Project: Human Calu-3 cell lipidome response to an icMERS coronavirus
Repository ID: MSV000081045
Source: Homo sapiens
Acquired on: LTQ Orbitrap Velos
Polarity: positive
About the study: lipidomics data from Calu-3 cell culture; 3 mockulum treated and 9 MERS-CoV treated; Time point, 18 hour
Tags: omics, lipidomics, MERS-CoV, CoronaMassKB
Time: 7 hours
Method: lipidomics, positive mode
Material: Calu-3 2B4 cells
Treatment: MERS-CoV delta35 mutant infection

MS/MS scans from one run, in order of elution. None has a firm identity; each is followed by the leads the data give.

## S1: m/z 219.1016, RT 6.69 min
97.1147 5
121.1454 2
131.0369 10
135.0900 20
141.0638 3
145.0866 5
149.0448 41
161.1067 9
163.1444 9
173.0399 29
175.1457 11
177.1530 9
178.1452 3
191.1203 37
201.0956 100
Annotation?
Ion formula C13H15O3+; adduct and structure open. A better scan would help confirm this. Much of the strong signal is not assigned to this ion.

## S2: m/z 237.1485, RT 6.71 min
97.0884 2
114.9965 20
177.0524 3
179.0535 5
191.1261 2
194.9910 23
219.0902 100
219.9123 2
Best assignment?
Ion formula C14H21O3+; adduct and structure open. A better scan would help confirm this. Much of the strong signal is not assigned to this ion.

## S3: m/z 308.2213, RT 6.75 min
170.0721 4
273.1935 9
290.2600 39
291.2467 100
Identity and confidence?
Ion formula C18H30NO3+; adduct and structure open. A better scan would help confirm this. Much of the strong signal is not assigned to this ion.

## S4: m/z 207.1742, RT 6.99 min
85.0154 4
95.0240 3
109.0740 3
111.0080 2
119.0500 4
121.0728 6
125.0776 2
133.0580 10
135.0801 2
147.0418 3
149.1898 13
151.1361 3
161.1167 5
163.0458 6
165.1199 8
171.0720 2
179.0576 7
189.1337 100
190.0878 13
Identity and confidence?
Ion formula C14H23O+; adduct and structure open. A better scan would help confirm this. Much of the strong signal is not assigned to this ion.

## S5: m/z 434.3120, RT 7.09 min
98.9846 5
103.9270 4
115.0753 6 C6H11O2+
152.9445 5
252.1675 4
258.2127 4
292.2019 13 C16H26N3O2+
302.1753 5 C18H24NO3+
345.1975 13
365.3734 5
374.1976 7
376.2599 100 C21H34N3O3+
434.3141 40 C23H40N5O3+ (precursor)
Annotation?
C23H40N5O3+; most likely C23H39N5O3 as [M+H]+. No structure assigned. A better scan would help confirm this. Estimated probability 0.71.

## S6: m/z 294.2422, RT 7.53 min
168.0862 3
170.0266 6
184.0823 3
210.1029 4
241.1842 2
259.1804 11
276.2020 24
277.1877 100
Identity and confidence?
Ion formula C18H32NO2+; adduct and structure open. A better scan would help confirm this. Much of the strong signal is not assigned to this ion.

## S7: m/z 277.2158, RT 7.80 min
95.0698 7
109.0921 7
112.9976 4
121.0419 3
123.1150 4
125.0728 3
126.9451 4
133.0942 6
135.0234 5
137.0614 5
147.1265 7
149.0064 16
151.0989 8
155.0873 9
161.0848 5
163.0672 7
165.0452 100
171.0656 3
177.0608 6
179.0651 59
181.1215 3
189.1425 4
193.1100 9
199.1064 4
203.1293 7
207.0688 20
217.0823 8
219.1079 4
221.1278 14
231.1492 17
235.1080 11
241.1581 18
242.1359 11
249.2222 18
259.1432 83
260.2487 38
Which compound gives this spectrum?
Ion formula C18H29O2+; adduct and structure open. A better scan would help confirm this. Much of the strong signal is not assigned to this ion.

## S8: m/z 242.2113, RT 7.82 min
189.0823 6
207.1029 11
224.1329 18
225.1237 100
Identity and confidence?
Ion formula probably C14H28NO2+. Much of the strong signal is not assigned to this ion.

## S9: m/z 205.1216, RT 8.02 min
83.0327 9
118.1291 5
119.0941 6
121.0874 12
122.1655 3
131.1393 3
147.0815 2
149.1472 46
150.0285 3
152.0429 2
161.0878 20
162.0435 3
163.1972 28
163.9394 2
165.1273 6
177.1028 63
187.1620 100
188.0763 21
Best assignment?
Ion formula probably C13H17O2+. A better scan would help confirm this. Much of the strong signal is not assigned to this ion.

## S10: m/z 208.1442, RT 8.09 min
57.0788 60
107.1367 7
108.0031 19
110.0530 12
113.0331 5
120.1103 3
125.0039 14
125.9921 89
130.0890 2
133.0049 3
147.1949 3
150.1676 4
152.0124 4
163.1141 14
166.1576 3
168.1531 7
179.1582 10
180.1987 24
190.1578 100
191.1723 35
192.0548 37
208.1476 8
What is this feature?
Ion formula probably C11H18N3O+. A better scan would help confirm this. Much of the strong signal is not assigned to this ion.

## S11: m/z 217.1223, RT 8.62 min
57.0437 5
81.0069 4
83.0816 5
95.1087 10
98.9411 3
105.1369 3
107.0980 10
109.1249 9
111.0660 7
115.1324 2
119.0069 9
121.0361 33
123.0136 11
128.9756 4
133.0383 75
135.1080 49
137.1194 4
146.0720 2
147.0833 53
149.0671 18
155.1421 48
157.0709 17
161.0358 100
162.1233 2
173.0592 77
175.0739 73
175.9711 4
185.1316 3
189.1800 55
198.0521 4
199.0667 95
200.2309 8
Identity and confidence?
Ion formula C14H17O2+; adduct and structure open. A better scan would help confirm this. Much of the strong signal is not assigned to this ion.

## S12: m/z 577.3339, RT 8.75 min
95.0851 1
149.0242 1
185.0420 8 C6H10NaO5+
415.2816 21 C24H40NaO4+
416.2856 2
577.3341 100 C30H50NaO9+ (precursor)
Best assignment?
[M+Na]+ of C30H50O9; a weak lead is CC(CCC(=O)OC1OC(CO)C(O)C(O)C1O)C1CCC2C3C(O)CC4CC(O)CCC4(C)C3CCC12C or something close to it. Class: Steroids and steroid derivatives. Estimated probability 0.51.
Ranked candidates for C30H50O9 [M+Na]+: CC(CCC(=O)OC1OC(CO)C(O)C(O)C1O)C1CCC2C3C(O)CC4CC(O)CCC4(C)C3CCC12C 0.05; deoxycholayl-24-galactoside, CC(CCC(=O)OC1OC(CO)C(O)C(O)C1O)C1CCC2C3CCC4CC(O)CCC4(C)C3CC(O)C12C 0.05; something else 0.90

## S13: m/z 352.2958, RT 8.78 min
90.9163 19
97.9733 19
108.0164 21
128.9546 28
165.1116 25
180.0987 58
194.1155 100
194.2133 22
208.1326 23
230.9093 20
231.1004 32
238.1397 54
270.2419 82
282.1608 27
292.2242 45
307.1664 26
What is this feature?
Ion formula probably C20H38N3O2+. A better scan would help confirm this.

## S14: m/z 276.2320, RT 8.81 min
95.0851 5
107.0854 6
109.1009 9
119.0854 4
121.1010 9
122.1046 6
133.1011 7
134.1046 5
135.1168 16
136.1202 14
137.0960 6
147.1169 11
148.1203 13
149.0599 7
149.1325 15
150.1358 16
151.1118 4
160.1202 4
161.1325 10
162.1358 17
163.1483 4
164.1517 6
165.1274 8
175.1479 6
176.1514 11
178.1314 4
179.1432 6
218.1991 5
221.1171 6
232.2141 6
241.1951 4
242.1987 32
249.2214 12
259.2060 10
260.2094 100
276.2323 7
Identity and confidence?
Ion formula C18H30NO+; adduct and structure open. A better scan would help confirm this. Much of the strong signal is not assigned to this ion.

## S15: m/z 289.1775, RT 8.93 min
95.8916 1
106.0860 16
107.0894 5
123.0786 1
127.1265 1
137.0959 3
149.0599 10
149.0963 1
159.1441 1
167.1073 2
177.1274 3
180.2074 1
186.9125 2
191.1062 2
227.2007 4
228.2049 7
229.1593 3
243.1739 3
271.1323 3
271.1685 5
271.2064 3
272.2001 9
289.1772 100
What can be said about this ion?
Small ions: 149.0963 C10H13O+, 137.0959 C9H13O+, 106.0860 C4H12NO2+.
